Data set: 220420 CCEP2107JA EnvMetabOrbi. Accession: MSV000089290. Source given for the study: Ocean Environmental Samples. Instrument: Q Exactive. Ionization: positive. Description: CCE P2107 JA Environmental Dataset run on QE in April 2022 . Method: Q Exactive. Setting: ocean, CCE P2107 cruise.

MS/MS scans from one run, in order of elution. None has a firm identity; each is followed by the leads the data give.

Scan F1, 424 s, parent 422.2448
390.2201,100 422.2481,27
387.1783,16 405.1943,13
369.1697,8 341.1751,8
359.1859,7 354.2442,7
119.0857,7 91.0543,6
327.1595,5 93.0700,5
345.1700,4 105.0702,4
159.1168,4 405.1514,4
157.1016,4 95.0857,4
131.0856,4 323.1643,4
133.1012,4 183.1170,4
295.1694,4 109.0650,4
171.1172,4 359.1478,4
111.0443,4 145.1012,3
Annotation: By mass alone: 119.0857 C9H11+, 91.0543 C7H7+. Formula: undetermined. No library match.

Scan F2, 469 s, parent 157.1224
157.1225,100 [precursor] 85.1014,16 [C6H13+]
114.0916,12 113.1074,8
113.0963,7 [C7H13O+] 142.0778,7
97.0649,7 [C6H9O+] 95.0854,6 [C7H11+]
129.0702,5 111.0808,2 [C7H11O+]
79.0543,2 [C6H7+] 96.0810,2
139.1129,2 93.0700,1 [C7H9+]
97.1013,1 [C7H13+] 111.0439,1
139.0757,1 91.8916,1
121.1016,1 [C9H13+] 99.0807,1 [C6H11O+]
Annotation: C9H17O2+; most likely C9H16O2 as [M+H]+. No structure assigned. Estimated probability 0.83.

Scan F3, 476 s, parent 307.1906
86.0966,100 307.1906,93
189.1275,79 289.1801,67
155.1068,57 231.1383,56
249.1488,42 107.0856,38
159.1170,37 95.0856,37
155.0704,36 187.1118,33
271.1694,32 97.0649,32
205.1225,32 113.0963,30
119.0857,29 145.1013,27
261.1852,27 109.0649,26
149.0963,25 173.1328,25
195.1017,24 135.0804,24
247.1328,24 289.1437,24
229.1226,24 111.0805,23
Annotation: Neutral losses: H2O to 289.1801, 2 H2O to 271.1694, CH2O2 to 261.1852. By mass alone: 173.1328 C13H17+, 159.1170 C12H15+, 155.1068 C9H15O2+, 155.0704 C8H11O3+, 149.0963 C10H13O+, 145.1013 C11H13+, 135.0804 C9H11O+, 119.0857 C9H11+, 113.0963 C7H13O+, 111.0805 C7H11O+, 109.0649 C7H9O+, 107.0856 C8H11+, 97.0649 C6H9O+, 95.0856 C7H11+, 86.0966 C5H12N+. Often a marker: 86.0966 (leucine or isoleucine immonium); isomers are possible. Formula: undetermined. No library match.

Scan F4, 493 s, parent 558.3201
184.0736,100 [C5H15NO4P+] 104.1071,84 [C5H14NO+]
86.0967,18 [C5H12N+] 540.3102,17 [C28H47NO7P+]
117.0911,13 [C6H13O2+] 89.0599,9
171.0805,8 [C12H11O+] 125.0000,8 [C2H6O4P+]
133.0862,5 126.0220,5
522.3005,5 175.1332,5 [C9H19O3+]
Annotation: Tentatively the lipid LPC 20:5;O (C28H48NO8P, [M+H]+). Estimated probability 0.64.

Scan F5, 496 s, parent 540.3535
508.3273,100 [C28H46NO7+] 171.0804,14 [C12H11O+]
95.0857,12 [C7H11+] 247.0886,12
211.1133,12 97.0648,11 [C6H9O+]
107.0492,10 [C7H7O+] 109.1013,9 [C8H13+]
121.1018,9 [C9H13+] 107.0859,9 [C8H11+]
95.0492,9 [C6H7O+] 149.0964,9 [C10H13O+]
99.0443,9 [C5H7O2+] 145.1012,8 [C11H13+]
123.0807,8 [C8H11O+] 119.0856,8 [C9H11+]
109.0650,8 [C7H9O+] 81.0702,8 [C6H9+]
133.1013,7 [C10H13+] 105.0701,7 [C8H9+]
93.0700,7 [C7H9+] 135.0807,7 [C9H11O+]
91.0544,7 [C7H7+] 187.1122,7 [C13H15O+]
131.0858,7 [C10H11+] 161.0961,7 [C11H13O+]
121.0648,7 [C8H9O+] 137.0962,7 [C9H13O+]
Annotation: Tentative composition C29H50NO8+. Estimated probability 0.58.
Candidates for C29H46O8 [M+NH4]+, with the chance of each: CCC(O)C(C)C1OC1CC(C)C=CC=C(C)C1OC(=O)CC(O)CCC(OC(C)=O)C(O)C=CC1C, p=12%; CCC(O)C(C)C1OC1CC(C)C=CC=C(C)C1OC(=O)CC(O)CCC(O)C(OC(C)=O)C=CC1C, p=7%; CCC(O)C(C)C1OC1CC(C)C=CC=C(C)C1CC=CC(OC(C)=O)C(C)(O)CCC(O)CC(=O)O1, p=5%; CCC(O)CC1OC1CC(C)C=CC=C(C)C1OC(=O)CC(O)CCC(C)(O)C(OC(C)=O)C=CC1C, p=4%; CCC(O)C(C)C1OC1CC(C)C=CC=C(C)C1CC=CC(O)(OC(C)=O)C(C)CCC(O)CC(=O)O1, p=4%; something else, p=68%

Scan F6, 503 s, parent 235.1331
235.1332,100 [precursor] 197.0811,54
179.0705,43 [C10H11O3+] 175.1120,19 [C12H15O+]
133.1013,14 [C10H13+] 179.1064,13 [C11H15O2+]
217.1225,13 [C14H17O2+] 83.0494,10 [C5H7O+]
203.1066,10 [C13H15O2+] 161.0963,9 [C11H13O+]
217.1584,9 119.0857,8 [C9H11+]
157.1014,8 [C12H13+] 147.1169,7 [C11H15+]
123.0807,7 [C8H11O+] 189.1277,7 [C13H17O+]
151.0756,7 [C9H11O2+] 105.0700,6 [C8H9+]
107.0857,6 [C8H11+] 95.0857,6 [C7H11+]
109.0650,6 [C7H9O+] 189.1639,6
159.1169,6 [C12H15+] 81.0702,6 [C6H9+]
131.0857,5 [C10H11+] 161.0600,5 [C10H9O2+]
177.0920,5 [C11H13O2+] 133.0648,5 [C9H9O+]
Annotation: C14H19O3+; most likely C14H18O3 as [M+H]+. No structure assigned. Estimated probability 0.71.

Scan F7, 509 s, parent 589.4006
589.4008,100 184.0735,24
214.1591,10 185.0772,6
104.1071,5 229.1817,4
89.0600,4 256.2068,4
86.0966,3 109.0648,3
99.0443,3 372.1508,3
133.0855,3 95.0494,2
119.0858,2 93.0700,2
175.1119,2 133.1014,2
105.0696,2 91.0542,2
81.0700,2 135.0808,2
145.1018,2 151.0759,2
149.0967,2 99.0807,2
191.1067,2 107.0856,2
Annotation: By mass alone: 151.0759 C9H11O2+, 149.0967 C10H13O+, 145.1018 C11H13+, 135.0808 C9H11O+, 133.1014 C10H13+, 119.0858 C9H11+, 109.0648 C7H9O+, 107.0856 C8H11+, 105.0696 C8H9+, 104.1071 C5H14NO+, 99.0807 C6H11O+, 99.0443 C5H7O2+, 95.0494 C6H7O+, 93.0700 C7H9+, 91.0542 C7H7+, 89.0600 C4H9O2+, 86.0966 C5H12N+, 81.0700 C6H9+. Often a marker: 104.1071 (choline), 89.0600 (polyethylene glycol unit); isomers are possible. Formula: undetermined. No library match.

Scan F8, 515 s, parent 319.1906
319.1907,100 [precursor] 275.1393,75
301.1802,58 [C19H25O3+] 107.0857,41 [C8H11+]
91.0543,35 [C7H7+] 273.1852,35 [C18H25O2+]
93.0699,34 [C7H9+] 301.1436,34
79.0545,34 [C6H7+] 151.1118,33 [C10H15O+]
119.0855,33 [C9H11+] 105.0700,32 [C8H9+]
157.1012,31 [C12H13+] 81.0701,31 [C6H9+]
131.0855,31 [C10H11+] 133.1013,30 [C10H13+]
283.1692,29 [C19H23O2+] 109.0649,29 [C7H9O+]
255.1748,27 [C18H23O+] 259.1334,27 [C16H19O3+]
95.0857,27 [C7H11+] 199.1119,26 [C14H15O+]
171.1172,26 [C13H15+] 145.1015,26 [C11H13+]
185.1328,26 [C14H17+] 159.1174,24 [C12H15+]
129.0698,24 [C10H9+] 161.0963,23 [C11H13O+]
Annotation: Ion formula C19H27O4+; adduct and structure open. Estimated probability 0.99.

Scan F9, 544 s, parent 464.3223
162.0764,100 [C6H12NO4+] 125.0962,49 [C8H13O+]
245.1387,46 [C12H21O5+] 227.1272,40 [C12H19O4+]
429.2530,37 259.1546,32 [C13H23O5+]
97.1012,27 [C7H13+] 107.0858,26 [C8H11+]
189.1124,22 [C9H17O4+] 81.0702,19 [C6H9+]
109.1013,19 [C8H13+] 447.2472,19
203.1276,18 [C10H19O4+] 135.0807,17 [C9H11O+]
171.1018,17 [C9H15O3+] 95.0856,16 [C7H11+]
153.0916,15 [C9H13O2+] 121.1013,14 [C9H13+]
133.1012,14 [C10H13+] 149.0965,14 [C10H13O+]
159.1170,14 [C12H15+] 95.0492,14 [C6H7O+]
119.0857,13 [C9H11+] 93.0700,13 [C7H9+]
123.0807,13 [C8H11O+] 145.1016,13 [C11H13+]
109.0649,12 [C7H9O+] 411.2150,12
Annotation: Tentative composition C23H46NO8+. Estimated probability 0.52.

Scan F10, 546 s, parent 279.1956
261.1487,100 247.1695,84 [C16H23O2+]
173.1327,82 [C13H17+] 151.1120,80 [C10H15O+]
201.1276,76 [C14H17O+] 247.1331,73
219.1384,71 [C14H19O2+] 205.1224,66 [C13H17O2+]
107.0857,63 [C8H11+] 159.1171,61 [C12H15+]
149.0237,56 177.0911,56 [C11H13O2+]
233.1541,53 [C15H21O2+] 229.1230,49
145.1015,44 [C11H13+] 121.1013,43 [C9H13+]
187.1121,38 119.0856,37 [C9H11+]
163.1119,37 [C11H15O+] 95.0857,34 [C7H11+]
279.1952,32 [precursor] 109.1013,32 [C8H13+]
133.1012,31 [C10H13+] 135.1172,29 [C10H15+]
261.1848,28 [C17H25O2+] 135.0804,27 [C9H11O+]
163.0756,26 [C10H11O2+] 93.0701,25 [C7H9+]
Annotation: Ion formula C17H27O3+; adduct and structure open. Estimated probability 1.00.

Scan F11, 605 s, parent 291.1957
235.0968,100 291.1958,93 [precursor]
263.1645,69 [C16H23O3+] 191.1068,36 [C12H15O2+]
149.0963,31 [C10H13O+] 207.1018,22 [C12H15O3+]
89.0599,15 99.0442,13 [C5H7O2+]
163.1120,13 [C11H15O+] 273.1851,12 [C18H25O2+]
109.1013,9 [C8H13+] 121.1012,8 [C9H13+]
135.0808,8 [C9H11O+] 107.0855,8 [C8H11+]
249.1851,7 [C16H25O2+] 85.1013,7 [C6H13+]
119.0857,7 [C9H11+] 95.0857,6 [C7H11+]
109.0650,6 [C7H9O+] 145.1014,6 [C11H13+]
259.1686,6 [C17H23O2+] 133.1013,6 [C10H13+]
159.1171,6 [C12H15+] 93.0701,5 [C7H9+]
161.0963,5 [C11H13O+] 217.1221,5 [C14H17O2+]
189.1275,5 [C13H17O+] 81.0701,5 [C6H9+]
Annotation: Ion formula C18H27O3+; adduct and structure open. Estimated probability 1.00.

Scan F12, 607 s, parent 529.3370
109.1013,100 [C8H13+] 107.0856,21 [C8H11+]
169.0864,20 [C9H13O3+] 95.0492,19 [C6H7O+]
81.0701,16 [C6H9+] 109.0649,15 [C7H9O+]
93.0701,14 [C7H9+] 141.0914,14 [C8H13O2+]
137.0598,14 [C8H9O2+] 159.1173,13 [C12H15+]
121.1012,12 [C9H13+] 95.0856,12 [C7H11+]
193.1590,11 [C13H21O+] 151.1119,11 [C10H15O+]
83.0495,11 [C5H7O+] 105.0701,11 [C8H9+]
317.2117,11 183.1169,11 [C14H15+]
119.0855,9 [C9H11+] 135.0804,9 [C9H11O+]
299.2010,9 123.1169,8 [C9H15+]
285.1862,8 235.1334,8 [C14H19O3+]
147.1169,8 [C11H15+] 133.1013,8 [C10H13+]
145.1011,8 [C11H13+] 165.0907,7 [C10H13O2+]
Annotation: Tentative composition C28H49O9+. Another ion of the same compound would help confirm this. Estimated probability 0.84.

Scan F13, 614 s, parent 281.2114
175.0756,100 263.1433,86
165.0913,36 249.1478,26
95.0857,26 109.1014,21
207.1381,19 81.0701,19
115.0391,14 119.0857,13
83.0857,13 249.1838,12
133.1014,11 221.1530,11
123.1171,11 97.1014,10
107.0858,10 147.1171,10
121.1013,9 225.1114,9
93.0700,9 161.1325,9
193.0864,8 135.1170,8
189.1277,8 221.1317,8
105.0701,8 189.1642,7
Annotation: Ion formula C17H29O3+; adduct and structure open.

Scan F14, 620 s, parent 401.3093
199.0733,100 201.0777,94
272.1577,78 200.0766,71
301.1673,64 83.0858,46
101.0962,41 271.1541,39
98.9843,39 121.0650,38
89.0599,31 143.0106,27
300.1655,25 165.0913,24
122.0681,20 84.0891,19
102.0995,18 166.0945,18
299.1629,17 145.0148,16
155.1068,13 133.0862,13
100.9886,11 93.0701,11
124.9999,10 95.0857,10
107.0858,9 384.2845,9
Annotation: By mass alone: 165.0913 C10H13O2+, 155.1068 C9H15O2+, 133.0862 C6H13O3+, 121.0650 C8H9O+, 107.0858 C8H11+, 101.0962 C6H13O+, 95.0857 C7H11+, 93.0701 C7H9+, 89.0599 C4H9O2+, 83.0858 C6H11+. Often a marker: 89.0599 (polyethylene glycol unit); isomers are possible. Formula: undetermined. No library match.

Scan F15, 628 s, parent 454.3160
237.1123,100 [C13H17O4+] 293.1750,55 [C17H25O4+]
209.1173,44 [C12H17O3+] 267.1239,29 [C14H19O5+]
268.1270,26 409.2591,25 [C23H37O6+]
107.0856,21 [C8H11+] 95.0856,19 [C7H11+]
119.0860,19 [C9H11+] 133.1013,18 [C10H13+]
109.1014,18 [C8H13+] 323.1863,16 [C18H27O5+]
163.1120,15 [C11H15O+] 121.1016,14 [C9H13+]
147.1170,13 [C11H15+] 289.2169,13 [C19H29O2+]
89.0598,13 93.0700,13 [C7H9+]
171.1166,12 [C13H15+] 151.1120,12 [C10H15O+]
81.0701,12 [C6H9+] 159.1172,12 [C12H15+]
286.1370,11 109.0650,11 [C7H9O+]
85.0650,10 [C5H9O+] 147.0803,10 [C10H11O+]
149.0600,10 [C9H9O2+] 149.0963,10 [C10H13O+]
Annotation: C25H44NO6+; most likely C25H40O6 as [M+NH4]+. No structure assigned. A better scan would help confirm this. Estimated probability 0.86.
